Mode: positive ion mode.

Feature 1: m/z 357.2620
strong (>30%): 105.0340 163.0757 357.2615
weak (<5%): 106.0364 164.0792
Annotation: Tentative formulas, best first: C20H37O5+ 0.52. Top candidate: [M+H]+ of C20H36O5. tR 395 s.

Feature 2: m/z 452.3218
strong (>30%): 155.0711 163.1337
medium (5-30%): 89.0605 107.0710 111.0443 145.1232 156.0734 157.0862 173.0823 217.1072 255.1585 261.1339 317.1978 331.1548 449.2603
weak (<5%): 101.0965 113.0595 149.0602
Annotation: Tentatively Bis[2-(2-butoxyethoxy)ethyl] hexandioate, CCCCOCCOCCOC(=O)CCCCC(=O)OCCOCCOCCCC (C22H42O8, [M+NH4]+). Confidence 0.67. tR 399 s.
Candidates for C22H42O8 [M+NH4]+, with the chance of each: Bis[2-(2-butoxyethoxy)ethyl] hexandioate, CCCCOCCOCCOC(=O)CCCCC(=O)OCCOCCOCCCC 0.67 | bis[2-[2-(2-methylpropoxy)ethoxy]ethyl] hexanedioate, CC(C)COCCOCCOC(=O)CCCCC(=O)OCCOCCOCC(C)C 0.05 | something else 0.28

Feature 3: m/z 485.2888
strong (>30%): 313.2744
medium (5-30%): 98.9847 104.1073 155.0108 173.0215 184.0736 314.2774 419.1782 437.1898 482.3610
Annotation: Probably LPG 16:0, C22H45O9P, as [M+H]+. Confidence 0.78. tR 401 s.

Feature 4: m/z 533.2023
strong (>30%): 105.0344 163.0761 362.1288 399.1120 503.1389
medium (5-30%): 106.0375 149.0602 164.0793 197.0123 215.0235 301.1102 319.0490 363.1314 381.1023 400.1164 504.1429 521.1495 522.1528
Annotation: Best ion formula, uncertain: C26H26FN8O4+. The call may need more than this one scan. Confidence 0.65. tR 407 s.
Candidates for C26H25FN8O4 [M+H]+, with the chance of each: C#CCN(Cc1cc2c(=O)[nH]c(C)nc2cc1C)c1ccc(C(=O)NC(CCc2nn[nH]n2)C(=O)O)c(F)c1 0.50 | something else 0.50

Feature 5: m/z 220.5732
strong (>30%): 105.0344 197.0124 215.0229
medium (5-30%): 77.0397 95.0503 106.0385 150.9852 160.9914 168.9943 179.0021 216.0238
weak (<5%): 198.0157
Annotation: Unassigned. tR 407 s.

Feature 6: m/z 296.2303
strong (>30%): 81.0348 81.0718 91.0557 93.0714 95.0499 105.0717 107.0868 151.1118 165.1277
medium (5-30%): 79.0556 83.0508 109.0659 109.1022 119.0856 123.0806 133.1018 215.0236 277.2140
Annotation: Tentatively the lipid FA 18:3;O (C18H30O3, [M+H]+). The selected precursor is its M+1 isotope peak. Confidence 0.64. tR 409 s.

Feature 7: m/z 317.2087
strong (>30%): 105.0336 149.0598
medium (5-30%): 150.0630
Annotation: Tentatively the lipid FA 18:3;O (C18H30O3, [M+Na]+). Another ion of the same compound would help confirm this. Confidence 0.62. tR 412 s.

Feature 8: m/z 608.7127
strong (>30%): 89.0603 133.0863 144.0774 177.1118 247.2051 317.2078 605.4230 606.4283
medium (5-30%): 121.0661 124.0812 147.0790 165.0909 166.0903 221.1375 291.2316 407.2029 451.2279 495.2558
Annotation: Low-mass fragments fit 121.0661 C8H9O+, 89.0603 C4H9O2+. Often a marker: 89.0603 (polyethylene glycol unit); isomers are possible. tR 413 s.

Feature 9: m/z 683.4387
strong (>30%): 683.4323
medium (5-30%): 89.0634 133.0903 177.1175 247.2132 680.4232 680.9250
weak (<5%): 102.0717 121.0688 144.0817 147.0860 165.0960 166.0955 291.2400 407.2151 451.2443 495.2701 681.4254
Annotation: Best ion formula, uncertain: C35H64NaO11+. A better scan would help confirm this. tR 418 s.

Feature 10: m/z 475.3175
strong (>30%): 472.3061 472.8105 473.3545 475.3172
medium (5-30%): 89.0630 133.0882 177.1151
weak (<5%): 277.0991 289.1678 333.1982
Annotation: Best ion formula, uncertain: C27H43N2O5+. The call may need more than this one scan. Much of the strong signal is not assigned to this ion. tR 433 s.

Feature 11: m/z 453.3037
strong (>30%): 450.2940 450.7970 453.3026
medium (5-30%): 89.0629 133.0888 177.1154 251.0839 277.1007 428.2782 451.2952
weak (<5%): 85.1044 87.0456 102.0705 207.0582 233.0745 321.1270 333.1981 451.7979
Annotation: Best ion formula, uncertain: C22H45O9+. The call may need more than this one scan. Much of the strong signal is not assigned to this ion. tR 434 s.

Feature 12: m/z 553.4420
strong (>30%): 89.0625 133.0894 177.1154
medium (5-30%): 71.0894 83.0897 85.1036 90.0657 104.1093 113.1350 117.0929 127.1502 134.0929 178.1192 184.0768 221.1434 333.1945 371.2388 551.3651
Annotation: Best ion formula, uncertain: C28H61N2O8+. Another ion of the same compound would help confirm this. Confidence 0.61. tR 438 s.

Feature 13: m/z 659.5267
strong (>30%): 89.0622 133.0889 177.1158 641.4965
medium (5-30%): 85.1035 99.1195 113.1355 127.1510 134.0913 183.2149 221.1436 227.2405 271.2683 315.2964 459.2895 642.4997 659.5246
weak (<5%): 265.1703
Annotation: Best ion formula, uncertain: C39H72NaO6+. The call may need more than this one scan. Much of the strong signal is not assigned to this ion. tR 439 s.

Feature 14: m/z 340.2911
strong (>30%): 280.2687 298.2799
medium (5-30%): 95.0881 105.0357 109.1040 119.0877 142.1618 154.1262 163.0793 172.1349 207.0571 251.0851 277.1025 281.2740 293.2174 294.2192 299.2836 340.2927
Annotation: Neutral losses: C2H2O to 298.2799, C2H4O2 to 280.2687. tR 450 s.

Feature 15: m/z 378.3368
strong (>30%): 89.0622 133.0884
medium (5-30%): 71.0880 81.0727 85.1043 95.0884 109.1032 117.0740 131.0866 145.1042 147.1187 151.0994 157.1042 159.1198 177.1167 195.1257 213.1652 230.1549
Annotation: Low-mass fragments fit 131.0866 C10H11+. tR 451 s.

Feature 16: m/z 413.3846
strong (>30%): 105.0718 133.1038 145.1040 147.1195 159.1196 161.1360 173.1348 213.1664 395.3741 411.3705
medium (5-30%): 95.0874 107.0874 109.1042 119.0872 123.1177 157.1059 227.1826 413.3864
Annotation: Neutral losses: H2O to 395.3741. Low-mass fragments fit 123.1177 C9H15+. tR 456 s.

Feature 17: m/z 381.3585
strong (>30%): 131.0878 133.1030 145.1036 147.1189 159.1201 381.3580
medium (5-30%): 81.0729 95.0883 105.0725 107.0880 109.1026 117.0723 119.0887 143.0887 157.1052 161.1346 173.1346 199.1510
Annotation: Low-mass fragments fit 109.1026 C8H13+. tR 457 s.

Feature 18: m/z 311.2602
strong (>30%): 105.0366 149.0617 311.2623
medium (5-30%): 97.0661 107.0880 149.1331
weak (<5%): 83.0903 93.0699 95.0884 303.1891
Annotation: Low-mass fragments fit 149.1331 C11H17+, 97.0661 C6H9O+. tR 461 s.

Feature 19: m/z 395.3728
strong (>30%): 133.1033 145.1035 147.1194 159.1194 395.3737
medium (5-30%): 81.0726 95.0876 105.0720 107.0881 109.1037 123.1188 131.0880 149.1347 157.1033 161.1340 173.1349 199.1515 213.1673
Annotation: No confident match or formula. tR 465 s.

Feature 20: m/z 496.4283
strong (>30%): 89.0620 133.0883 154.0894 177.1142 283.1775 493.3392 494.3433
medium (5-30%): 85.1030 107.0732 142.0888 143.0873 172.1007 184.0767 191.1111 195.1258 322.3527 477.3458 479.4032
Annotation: Neutral losses: NH3 to 479.4032. tR 473 s.

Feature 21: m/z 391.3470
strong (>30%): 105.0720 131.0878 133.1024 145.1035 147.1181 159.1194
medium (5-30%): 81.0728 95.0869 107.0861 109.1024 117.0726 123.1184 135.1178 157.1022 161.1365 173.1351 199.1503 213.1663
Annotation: Low-mass fragments fit 157.1022 C12H13+, 147.1181 C11H15+, 133.1024 C10H13+, 107.0861 C8H11+, 95.0869 C7H11+. tR 474 s.

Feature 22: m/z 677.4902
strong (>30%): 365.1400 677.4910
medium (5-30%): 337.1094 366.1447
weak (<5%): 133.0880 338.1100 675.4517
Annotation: Best ion formula, uncertain: C38H70NaO8+. Another ion of the same compound would help confirm this. tR 481 s.

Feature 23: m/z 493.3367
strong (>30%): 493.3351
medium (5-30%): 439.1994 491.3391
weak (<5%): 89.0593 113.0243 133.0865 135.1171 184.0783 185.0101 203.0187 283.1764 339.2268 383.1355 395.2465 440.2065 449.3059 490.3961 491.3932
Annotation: Low-mass fragments fit 135.1171 C10H15+, 113.0243 C5H5O3+, 89.0593 C4H9O2+. Often a marker: 89.0593 (polyethylene glycol unit); isomers are possible. tR 482 s.

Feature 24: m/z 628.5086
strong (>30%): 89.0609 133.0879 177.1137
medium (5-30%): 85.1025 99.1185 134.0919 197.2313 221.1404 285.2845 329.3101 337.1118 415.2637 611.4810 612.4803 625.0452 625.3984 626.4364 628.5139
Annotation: Neutral losses: NH3 to 611.4810. Low-mass fragments fit 89.0609 C4H9O2+, 85.1025 C6H13+. Often a marker: 89.0609 (polyethylene glycol unit); isomers are possible. tR 482 s.

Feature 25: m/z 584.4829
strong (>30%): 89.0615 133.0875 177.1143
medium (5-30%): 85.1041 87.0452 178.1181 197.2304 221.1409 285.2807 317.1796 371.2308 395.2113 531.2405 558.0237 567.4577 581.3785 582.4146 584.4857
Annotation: Best ion formula, uncertain: C34H66NO6+. The call may need more than this one scan. Confidence 0.51. tR 484 s.

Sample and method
Source: Homo sapiens
MS platform: maXis
Preparation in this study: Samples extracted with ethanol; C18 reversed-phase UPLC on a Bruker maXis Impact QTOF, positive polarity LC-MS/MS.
Clinical group: healthy late preterm infant
Method: C18 RP-UPLC maXis Impact positive mode
Material: feces
